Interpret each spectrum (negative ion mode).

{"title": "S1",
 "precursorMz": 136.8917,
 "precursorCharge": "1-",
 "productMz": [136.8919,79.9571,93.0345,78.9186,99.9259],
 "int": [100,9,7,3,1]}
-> Reads as inorganic or metal-containing ion. The spectrum may be mixed. tR 8.2 min.

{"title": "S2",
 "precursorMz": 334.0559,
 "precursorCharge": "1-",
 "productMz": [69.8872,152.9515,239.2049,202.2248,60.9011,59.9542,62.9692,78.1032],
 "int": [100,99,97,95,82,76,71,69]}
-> Reads as inorganic or metal-containing ion. tR 8.6 min.

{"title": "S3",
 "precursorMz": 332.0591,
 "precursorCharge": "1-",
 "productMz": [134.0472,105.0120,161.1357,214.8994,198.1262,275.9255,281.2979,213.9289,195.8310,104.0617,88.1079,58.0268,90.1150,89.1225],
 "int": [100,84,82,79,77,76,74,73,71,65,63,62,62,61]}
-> [M+Cl]- of C11H15N5O3S; a weak lead is 5'-methylthioadenosine, CSCC1OC(n2cnc3c(N)ncnc32)C(O)C1O or something close to it. Much of the strong signal is not assigned to this ion. tR 8.6 min.

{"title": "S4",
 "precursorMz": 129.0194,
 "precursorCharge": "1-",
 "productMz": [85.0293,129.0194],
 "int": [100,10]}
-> Ion C5H5O4-, likely [M-H]- of C5H6O4; structure open. This scan alone may not settle the call. tR 8.8 min.
Peak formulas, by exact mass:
- 85.0293 = C4H5O2- (loss of CO2)
- 129.0194 = C5H5O4- precursor
Candidates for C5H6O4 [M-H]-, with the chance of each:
- Monomethyl fumarate, COC(=O)C=CC(=O)O 0.27
- Citraconic acid, CC(=CC(=O)O)C(=O)O 0.08
- O=C1CCC(C(=O)O)O1 0.03
- 2-(4-oxooxetan-2-yl)acetic acid, O=C(O)CC1CC(=O)O1 0.03
- none of these 0.59

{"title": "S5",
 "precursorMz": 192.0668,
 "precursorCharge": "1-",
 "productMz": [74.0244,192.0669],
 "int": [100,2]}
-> Likely Phenylacetylglycine, O=C(O)CNC(=O)Cc1ccccc1 (C10H11NO3, [M-H]-). This scan alone may not settle the call. tR 8.9 min.
Peak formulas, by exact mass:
- 74.0244 = C2H4NO2- glycinate
- 192.0669 = C10H10NO3- precursor
Candidates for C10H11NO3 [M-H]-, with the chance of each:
- Phenylacetylglycine, O=C(O)CNC(=O)Cc1ccccc1 0.73
- none of these 0.27

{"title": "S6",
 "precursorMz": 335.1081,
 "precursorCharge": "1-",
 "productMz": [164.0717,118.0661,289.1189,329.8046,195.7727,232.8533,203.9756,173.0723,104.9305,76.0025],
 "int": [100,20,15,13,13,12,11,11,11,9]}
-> Ion C16H19N2O4S-, likely [M+HCOO]- of C15H18N2O2S; structure open. Another ion of the same compound would help confirm this. tR 9.0 min.
Peak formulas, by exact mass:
- 118.0661 = C8H8N-
- 164.0717 = C9H10NO2-
- 173.0723 = C10H9N2O-
- 289.1189 = C15H17N2O4- (loss of CH2S)

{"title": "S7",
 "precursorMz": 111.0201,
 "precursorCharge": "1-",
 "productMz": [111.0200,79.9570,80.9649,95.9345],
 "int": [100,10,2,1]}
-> Reads as inorganic or metal-containing ion. This scan alone may not settle the call. tR 9.0 min.

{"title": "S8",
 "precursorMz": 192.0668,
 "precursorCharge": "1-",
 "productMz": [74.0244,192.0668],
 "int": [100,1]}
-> Likely Phenylacetylglycine, O=C(O)CNC(=O)Cc1ccccc1 (C10H11NO3, [M-H]-). This scan alone may not settle the call. tR 9.0 min.
Peak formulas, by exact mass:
- 74.0244 = C2H4NO2- glycinate
- 192.0668 = C10H10NO3- precursor
Candidates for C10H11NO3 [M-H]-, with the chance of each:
- Phenylacetylglycine, O=C(O)CNC(=O)Cc1ccccc1 0.73
- none of these 0.27

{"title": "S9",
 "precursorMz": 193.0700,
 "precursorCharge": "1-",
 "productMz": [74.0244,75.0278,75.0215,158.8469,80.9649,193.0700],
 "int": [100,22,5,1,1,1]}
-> Likely Phenylacetylglycine, O=C(O)CNC(=O)Cc1ccccc1 (C10H11NO3, [M-H]-). What was isolated is the M+1 isotope of that ion. tR 9.1 min.

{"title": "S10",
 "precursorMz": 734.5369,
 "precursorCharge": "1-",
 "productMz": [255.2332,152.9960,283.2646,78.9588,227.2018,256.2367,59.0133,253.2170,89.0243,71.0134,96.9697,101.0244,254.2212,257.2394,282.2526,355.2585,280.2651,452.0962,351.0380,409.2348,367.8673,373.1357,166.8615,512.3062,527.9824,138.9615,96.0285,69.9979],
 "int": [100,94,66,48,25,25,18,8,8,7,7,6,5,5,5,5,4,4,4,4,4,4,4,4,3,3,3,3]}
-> Fragments with one fitting formula: 101.0244 C4H5O3-, 89.0243 C3H5O3-, 71.0134 C3H3O2-. No formula scored well. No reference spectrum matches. tR 9.2 min.

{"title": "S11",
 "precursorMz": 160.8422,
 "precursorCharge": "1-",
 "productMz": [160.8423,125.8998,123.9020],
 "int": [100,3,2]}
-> Reads as inorganic or metal-containing ion. This scan alone may not settle the call. tR 9.2 min.

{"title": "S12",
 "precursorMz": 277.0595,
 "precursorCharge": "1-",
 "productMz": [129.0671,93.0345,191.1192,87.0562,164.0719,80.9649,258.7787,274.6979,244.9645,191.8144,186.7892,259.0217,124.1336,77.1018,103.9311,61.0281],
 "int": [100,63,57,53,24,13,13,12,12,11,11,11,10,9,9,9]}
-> Likely Thymidine, Cc1cn(C2CC(O)C(CO)O2)c(=O)[nH]c1=O (C10H14N2O5, [M+Cl]-). This scan alone may not settle the call. tR 9.3 min.
Peak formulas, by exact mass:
- 87.0562 = C3H7N2O-
- 93.0345 = C6H5O-
- 129.0671 = C5H9N2O2-
- 164.0719 = C9H10NO2-
Candidates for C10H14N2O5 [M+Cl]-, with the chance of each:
- Thymidine, Cc1cn(C2CC(O)C(CO)O2)c(=O)[nH]c1=O 0.80
- none of these 0.20

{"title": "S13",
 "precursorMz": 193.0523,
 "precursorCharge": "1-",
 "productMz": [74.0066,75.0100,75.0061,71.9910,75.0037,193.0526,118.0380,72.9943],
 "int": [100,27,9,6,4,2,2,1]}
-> Ion C10H10NOS-, likely [M-H]- of C10H11NOS; structure open. Likely class: Benzene and substituted derivatives. What was isolated is the M+1 isotope of that ion. tR 9.3 min.

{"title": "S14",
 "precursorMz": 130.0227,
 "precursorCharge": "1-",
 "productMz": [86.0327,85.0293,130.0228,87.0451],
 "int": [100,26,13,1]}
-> Ion formula C5H5O4-; adduct and structure open. What was isolated is the M+1 isotope of that ion. tR 9.4 min.

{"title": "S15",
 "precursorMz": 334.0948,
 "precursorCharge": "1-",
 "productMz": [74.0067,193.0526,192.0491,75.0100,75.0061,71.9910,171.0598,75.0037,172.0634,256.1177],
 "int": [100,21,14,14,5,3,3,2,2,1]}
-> [M-H]- of C16H18N2O4S; probably Penicillin G, CC1(C)SC2C(NC(=O)Cc3ccccc3)C(=O)N2C1C(=O)O or a near isomer. Likely class: Peptidomimetics. What was isolated is the M+1 isotope of that ion. tR 9.4 min.

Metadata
Source: Mus musculus
Mass spectrometer: Thermo Exactive Plus Orbitrap
Preparation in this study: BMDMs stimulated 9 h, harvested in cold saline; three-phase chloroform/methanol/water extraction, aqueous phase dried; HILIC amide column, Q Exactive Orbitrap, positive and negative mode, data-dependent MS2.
Sample metadata: method: HILIC, negative mode; treatment: medium control (no LPS, complete medium); material: bone marrow-derived macrophages; genotype: wild type; time: 9 h
Data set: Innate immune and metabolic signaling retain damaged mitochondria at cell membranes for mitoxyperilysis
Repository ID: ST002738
